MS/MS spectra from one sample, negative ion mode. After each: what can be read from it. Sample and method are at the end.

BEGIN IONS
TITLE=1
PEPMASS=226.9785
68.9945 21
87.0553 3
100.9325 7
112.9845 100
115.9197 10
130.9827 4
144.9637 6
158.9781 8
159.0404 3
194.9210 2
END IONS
Likely inorganic or metal-containing ion. Observed at 1324 s. Energy setting: 30.

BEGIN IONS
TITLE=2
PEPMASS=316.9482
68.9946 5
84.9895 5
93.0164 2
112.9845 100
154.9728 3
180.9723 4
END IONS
Likely inorganic or metal-containing ion. Observed at 1324 s. Energy setting: 30.

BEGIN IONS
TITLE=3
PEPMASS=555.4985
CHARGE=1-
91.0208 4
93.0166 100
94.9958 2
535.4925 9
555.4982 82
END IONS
Ion formula probably C34H67O5-. Another ion of the same compound would help confirm this. Much of the strong signal is not assigned to this ion. Observed at 1324 s. Energy setting: 30.

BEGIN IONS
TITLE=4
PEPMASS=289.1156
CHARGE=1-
87.0551 5
93.0164 3
113.0345 3
115.0502 22 C4H7N2O2-
129.0658 3
187.1194 17 C7H15N4O2-
215.1147 100 C8H15N4O3- (C2H2O3 lost)
243.1098 40 C9H15N4O4- (CH2O2 lost)
246.0859 2
END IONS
Ion formula probably C10H17N4O6-. Class: Carboxylic acids and derivatives. Observed at 1324 s. Energy setting: 30.

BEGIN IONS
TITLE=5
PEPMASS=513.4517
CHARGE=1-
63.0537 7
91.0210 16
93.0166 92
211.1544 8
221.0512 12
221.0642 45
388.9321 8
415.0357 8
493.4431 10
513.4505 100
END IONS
Ion formula probably C31H61O5-. Another ion of the same compound would help confirm this. Much of the strong signal is not assigned to this ion. Observed at 1325 s. Energy setting: 30.

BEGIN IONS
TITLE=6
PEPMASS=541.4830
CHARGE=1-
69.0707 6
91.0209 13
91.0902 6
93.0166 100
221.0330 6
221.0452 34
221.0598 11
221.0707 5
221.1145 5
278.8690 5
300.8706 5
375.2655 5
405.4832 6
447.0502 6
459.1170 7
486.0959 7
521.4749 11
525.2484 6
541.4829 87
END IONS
Ion formula probably C33H65O5-. Another ion of the same compound would help confirm this. Observed at 1325 s. Energy setting: 30.

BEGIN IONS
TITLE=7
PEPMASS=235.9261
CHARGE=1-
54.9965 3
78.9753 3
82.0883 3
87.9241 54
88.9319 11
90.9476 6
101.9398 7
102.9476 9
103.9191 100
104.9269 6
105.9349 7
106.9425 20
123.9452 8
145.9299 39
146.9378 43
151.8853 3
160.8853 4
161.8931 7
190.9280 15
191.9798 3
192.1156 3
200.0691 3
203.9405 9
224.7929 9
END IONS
Likely inorganic or metal-containing ion. Observed at 1325 s. Energy setting: 30.

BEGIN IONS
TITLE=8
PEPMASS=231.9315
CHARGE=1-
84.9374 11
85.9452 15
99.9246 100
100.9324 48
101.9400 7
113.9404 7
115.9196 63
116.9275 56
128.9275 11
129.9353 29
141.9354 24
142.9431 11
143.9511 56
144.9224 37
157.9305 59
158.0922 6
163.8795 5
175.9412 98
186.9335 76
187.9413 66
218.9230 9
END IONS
Likely inorganic or metal-containing ion. Observed at 1325 s. Energy setting: 30.

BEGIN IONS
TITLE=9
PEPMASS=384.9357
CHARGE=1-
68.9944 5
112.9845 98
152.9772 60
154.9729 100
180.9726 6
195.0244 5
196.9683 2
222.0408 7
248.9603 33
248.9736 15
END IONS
Likely inorganic or metal-containing ion. Observed at 1325 s. Energy setting: 30.

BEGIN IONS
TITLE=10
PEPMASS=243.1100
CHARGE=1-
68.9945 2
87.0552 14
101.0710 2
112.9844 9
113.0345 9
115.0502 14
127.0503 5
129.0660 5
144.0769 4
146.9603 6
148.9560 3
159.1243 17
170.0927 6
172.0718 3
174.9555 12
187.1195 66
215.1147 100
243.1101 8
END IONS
Likely magnesium adduct ion: MgC11H15N4O-. Observed at 1326 s. Energy setting: 30.

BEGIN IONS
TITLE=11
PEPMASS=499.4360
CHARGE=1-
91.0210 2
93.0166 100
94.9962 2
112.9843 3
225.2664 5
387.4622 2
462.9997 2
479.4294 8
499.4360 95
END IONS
Ion formula C30H59O5-; adduct and structure open. Another ion of the same compound would help confirm this. Much of the strong signal is not assigned to this ion. Observed at 1326 s. Energy setting: 30.

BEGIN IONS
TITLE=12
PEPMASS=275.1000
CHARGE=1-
66.9463 3
87.0551 12
93.0163 4
100.9323 9
112.9843 8
113.0345 49 C4H5N2O2-
115.0502 42 C4H7N2O2-
115.9195 13
118.8418 3
120.8662 3
139.0010 18
158.9746 4
201.0993 24 C7H13N4O3- (C2H2O3 lost)
229.0942 100 C8H13N4O4- (CH2O2 lost)
230.9348 3
248.8096 3
268.1632 3
END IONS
Ion formula probably C9H15N4O6-. Observed at 1326 s. Energy setting: 30.

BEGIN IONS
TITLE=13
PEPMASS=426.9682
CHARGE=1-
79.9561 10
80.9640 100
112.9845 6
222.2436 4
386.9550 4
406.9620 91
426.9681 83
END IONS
Likely inorganic or metal-containing ion. Observed at 1327 s. Energy setting: 30.

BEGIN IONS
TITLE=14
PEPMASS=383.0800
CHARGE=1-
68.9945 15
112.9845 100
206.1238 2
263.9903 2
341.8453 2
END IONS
Likely inorganic or metal-containing ion. Observed at 1327 s. Energy setting: 30.

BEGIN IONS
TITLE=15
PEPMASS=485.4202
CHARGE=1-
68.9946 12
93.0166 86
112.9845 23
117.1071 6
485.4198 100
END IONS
Ion formula C29H57O5-; adduct and structure open. Another ion of the same compound would help confirm this. Much of the strong signal is not assigned to this ion. Observed at 1327 s. Energy setting: 30.

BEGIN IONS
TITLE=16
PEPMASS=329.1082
68.9945 23
112.9846 100 C2F3O2-
END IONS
C10H16F3N4O5-; most likely C8H16N4O3 as [M+CF3COO]-. No structure assigned. Class: Carboxylic acids and derivatives. Another ion of the same compound would help confirm this. Observed at 1327 s. Energy setting: 30.

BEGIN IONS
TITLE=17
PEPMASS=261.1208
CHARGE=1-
59.9148 3
69.9531 3
81.9076 3
87.0552 11
89.9135 3
89.9523 3
90.9322 5
93.0166 8
102.9327 3
112.9845 7
113.0346 5 C4H5N2O2-
115.0501 6
128.8824 26
138.0086 3
144.9595 3
144.9909 5
146.9226 15
159.1245 20 C6H15N4O-
172.8722 5
187.1195 95 C7H15N4O2- (C2H2O3 lost)
215.1147 100 C8H15N4O3- (CH2O2 lost)
220.8327 29
223.9609 5
245.0702 4
END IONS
Ion formula probably C9H17N4O5-. Observed at 1328 s. Energy setting: 30.

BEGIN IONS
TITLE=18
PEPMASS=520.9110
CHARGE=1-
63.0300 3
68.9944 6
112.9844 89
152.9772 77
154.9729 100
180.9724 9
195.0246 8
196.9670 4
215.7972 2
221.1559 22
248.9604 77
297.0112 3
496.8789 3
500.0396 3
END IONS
Likely inorganic or metal-containing ion. Observed at 1328 s. Energy setting: 30.

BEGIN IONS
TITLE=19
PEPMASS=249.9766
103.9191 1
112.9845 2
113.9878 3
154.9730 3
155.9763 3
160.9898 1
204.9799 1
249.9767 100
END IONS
Likely inorganic or metal-containing ion. Observed at 1328 s. Energy setting: 30.

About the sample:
Mass spectrometer: Thermo Q Exactive HF-X Orbitrap
Sample metadata: run type: pooled QC; method: reversed phase C30, polarity switching; material: Blood (plasma); sec fraction: QC Pool; sample source: Plasma VLDL Fraction; chromatography: Reversed phase; Thermo Accucore C30 (150 x 2.1 mm, 2.6 µm)
Title: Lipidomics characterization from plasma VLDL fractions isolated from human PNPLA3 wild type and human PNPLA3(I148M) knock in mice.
